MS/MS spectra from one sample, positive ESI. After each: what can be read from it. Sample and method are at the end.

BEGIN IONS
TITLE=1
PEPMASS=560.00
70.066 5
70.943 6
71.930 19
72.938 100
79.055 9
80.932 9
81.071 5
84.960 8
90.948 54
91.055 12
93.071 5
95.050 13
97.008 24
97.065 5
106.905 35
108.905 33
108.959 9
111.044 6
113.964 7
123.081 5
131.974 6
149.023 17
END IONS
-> Likely inorganic or metal-containing ion. This scan alone may not settle the call. Retention time: 18.5 min.

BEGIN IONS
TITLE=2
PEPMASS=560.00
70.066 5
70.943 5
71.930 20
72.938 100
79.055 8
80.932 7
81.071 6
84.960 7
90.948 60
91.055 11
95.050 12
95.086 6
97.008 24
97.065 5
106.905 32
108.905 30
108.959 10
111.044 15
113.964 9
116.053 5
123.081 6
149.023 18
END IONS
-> Likely inorganic or metal-containing ion. This scan alone may not settle the call. Retention time: 18.5 min.

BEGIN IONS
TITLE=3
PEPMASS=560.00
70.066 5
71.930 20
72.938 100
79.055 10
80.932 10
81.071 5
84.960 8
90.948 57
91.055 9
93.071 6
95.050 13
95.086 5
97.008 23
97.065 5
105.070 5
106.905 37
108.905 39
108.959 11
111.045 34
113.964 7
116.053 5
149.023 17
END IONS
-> Likely inorganic or metal-containing ion. This scan alone may not settle the call. Retention time: 18.5 min.

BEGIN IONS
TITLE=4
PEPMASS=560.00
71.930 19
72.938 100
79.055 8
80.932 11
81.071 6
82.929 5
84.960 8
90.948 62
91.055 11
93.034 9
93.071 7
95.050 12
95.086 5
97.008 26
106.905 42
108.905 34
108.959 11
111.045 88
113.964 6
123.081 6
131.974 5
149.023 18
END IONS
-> Likely inorganic or metal-containing ion. This scan alone may not settle the call. Retention time: 18.5 min.

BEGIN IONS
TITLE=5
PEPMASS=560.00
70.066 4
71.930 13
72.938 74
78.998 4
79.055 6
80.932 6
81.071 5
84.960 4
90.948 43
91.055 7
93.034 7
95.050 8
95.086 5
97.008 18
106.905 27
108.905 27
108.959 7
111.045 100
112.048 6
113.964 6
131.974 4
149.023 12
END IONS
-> Likely inorganic or metal-containing ion. This scan alone may not settle the call. Retention time: 18.6 min.

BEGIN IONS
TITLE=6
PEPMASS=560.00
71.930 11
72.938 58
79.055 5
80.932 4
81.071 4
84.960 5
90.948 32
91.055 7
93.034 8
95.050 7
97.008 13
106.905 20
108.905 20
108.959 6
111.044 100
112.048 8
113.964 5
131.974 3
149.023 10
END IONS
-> Likely inorganic or metal-containing ion. This scan alone may not settle the call. Retention time: 18.6 min.

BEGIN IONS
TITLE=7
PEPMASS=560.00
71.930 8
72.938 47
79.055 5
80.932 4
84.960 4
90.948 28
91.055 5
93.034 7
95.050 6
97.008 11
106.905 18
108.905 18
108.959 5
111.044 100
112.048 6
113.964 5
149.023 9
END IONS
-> Likely inorganic or metal-containing ion. This scan alone may not settle the call. Retention time: 18.6 min.

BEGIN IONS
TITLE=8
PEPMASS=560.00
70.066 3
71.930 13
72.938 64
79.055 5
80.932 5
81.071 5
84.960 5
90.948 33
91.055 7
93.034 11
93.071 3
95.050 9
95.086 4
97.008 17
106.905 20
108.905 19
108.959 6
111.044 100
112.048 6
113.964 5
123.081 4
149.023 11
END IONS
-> Likely inorganic or metal-containing ion. This scan alone may not settle the call. Retention time: 18.6 min.

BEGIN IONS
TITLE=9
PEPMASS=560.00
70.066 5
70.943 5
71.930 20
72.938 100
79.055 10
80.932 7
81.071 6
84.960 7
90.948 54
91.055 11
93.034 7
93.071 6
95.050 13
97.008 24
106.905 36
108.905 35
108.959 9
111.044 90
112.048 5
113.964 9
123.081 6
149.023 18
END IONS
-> Likely inorganic or metal-containing ion. This scan alone may not settle the call. Retention time: 18.6 min.

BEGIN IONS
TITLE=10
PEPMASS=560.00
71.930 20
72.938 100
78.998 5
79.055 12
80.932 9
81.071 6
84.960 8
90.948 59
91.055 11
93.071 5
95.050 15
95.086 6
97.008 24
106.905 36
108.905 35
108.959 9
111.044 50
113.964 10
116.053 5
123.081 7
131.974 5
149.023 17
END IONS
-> Likely inorganic or metal-containing ion. This scan alone may not settle the call. Retention time: 18.7 min.

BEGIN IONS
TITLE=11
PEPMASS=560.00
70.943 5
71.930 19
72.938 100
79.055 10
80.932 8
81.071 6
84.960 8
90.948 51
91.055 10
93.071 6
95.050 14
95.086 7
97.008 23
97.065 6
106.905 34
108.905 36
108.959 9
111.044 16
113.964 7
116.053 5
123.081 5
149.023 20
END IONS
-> Likely inorganic or metal-containing ion. This scan alone may not settle the call. Retention time: 18.7 min.

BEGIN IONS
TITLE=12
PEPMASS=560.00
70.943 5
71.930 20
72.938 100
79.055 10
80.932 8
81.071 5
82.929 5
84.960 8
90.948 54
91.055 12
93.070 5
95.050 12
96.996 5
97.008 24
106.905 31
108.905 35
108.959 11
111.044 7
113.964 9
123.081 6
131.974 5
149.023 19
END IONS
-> Likely inorganic or metal-containing ion. This scan alone may not settle the call. Retention time: 18.7 min.

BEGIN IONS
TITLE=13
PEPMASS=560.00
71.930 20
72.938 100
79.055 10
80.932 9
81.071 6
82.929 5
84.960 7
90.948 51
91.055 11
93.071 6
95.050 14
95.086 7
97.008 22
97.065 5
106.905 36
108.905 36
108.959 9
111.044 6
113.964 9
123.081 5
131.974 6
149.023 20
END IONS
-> Likely inorganic or metal-containing ion. This scan alone may not settle the call. Retention time: 18.7 min.

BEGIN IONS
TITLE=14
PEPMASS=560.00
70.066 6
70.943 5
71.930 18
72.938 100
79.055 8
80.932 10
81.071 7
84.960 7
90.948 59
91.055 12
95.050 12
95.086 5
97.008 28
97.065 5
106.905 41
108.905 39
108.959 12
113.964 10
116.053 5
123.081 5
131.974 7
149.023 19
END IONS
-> Likely inorganic or metal-containing ion. This scan alone may not settle the call. Retention time: 18.7 min.

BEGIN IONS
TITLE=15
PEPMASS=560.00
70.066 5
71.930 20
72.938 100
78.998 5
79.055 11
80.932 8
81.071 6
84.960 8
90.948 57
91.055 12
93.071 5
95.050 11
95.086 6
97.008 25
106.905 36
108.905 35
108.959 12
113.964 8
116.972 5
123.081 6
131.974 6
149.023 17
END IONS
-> Likely inorganic or metal-containing ion. This scan alone may not settle the call. Retention time: 18.8 min.

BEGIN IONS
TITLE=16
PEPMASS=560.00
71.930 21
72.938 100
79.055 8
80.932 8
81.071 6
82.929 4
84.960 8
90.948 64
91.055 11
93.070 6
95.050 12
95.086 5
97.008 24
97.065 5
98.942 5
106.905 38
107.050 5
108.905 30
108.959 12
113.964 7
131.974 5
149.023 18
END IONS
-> Likely inorganic or metal-containing ion. This scan alone may not settle the call. Retention time: 18.8 min.

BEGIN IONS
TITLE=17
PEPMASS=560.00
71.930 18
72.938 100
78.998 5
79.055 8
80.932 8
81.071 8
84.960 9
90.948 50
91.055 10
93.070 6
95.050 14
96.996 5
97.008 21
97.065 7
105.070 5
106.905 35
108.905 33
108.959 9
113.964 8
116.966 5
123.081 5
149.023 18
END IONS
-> Likely inorganic or metal-containing ion. This scan alone may not settle the call. Retention time: 18.8 min.

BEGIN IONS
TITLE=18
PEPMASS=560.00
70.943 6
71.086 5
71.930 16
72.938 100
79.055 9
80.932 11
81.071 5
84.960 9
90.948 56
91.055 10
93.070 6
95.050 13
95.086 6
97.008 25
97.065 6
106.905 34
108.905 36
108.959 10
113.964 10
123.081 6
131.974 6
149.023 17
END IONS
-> Likely inorganic or metal-containing ion. This scan alone may not settle the call. Retention time: 18.9 min.

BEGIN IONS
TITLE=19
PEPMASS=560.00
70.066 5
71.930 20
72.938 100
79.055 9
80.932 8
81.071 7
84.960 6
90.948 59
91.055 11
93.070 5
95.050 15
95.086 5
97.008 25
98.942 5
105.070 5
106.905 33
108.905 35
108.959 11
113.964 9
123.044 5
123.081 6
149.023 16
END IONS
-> Likely inorganic or metal-containing ion. This scan alone may not settle the call. Retention time: 18.9 min.

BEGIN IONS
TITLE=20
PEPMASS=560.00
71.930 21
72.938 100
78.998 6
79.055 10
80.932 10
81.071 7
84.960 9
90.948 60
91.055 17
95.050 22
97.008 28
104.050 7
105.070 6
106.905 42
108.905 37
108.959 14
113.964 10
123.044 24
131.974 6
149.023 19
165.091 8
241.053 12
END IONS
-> Likely inorganic or metal-containing ion. This scan alone may not settle the call. Retention time: 18.9 min.

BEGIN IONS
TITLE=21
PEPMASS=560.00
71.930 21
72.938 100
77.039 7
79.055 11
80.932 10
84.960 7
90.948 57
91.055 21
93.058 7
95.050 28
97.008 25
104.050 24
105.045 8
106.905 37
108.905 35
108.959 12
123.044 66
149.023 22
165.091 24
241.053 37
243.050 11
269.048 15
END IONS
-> Likely inorganic or metal-containing ion. This scan alone may not settle the call. Retention time: 18.9 min.

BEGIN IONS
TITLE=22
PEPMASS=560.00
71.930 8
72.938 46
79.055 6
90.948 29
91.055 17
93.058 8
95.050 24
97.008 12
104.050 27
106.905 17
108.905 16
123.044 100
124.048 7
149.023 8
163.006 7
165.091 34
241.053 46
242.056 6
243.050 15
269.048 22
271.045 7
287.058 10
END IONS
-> Likely inorganic or metal-containing ion. This scan alone may not settle the call. Retention time: 18.9 min.

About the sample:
MS platform: Q Exactive
Run type: standard
Study: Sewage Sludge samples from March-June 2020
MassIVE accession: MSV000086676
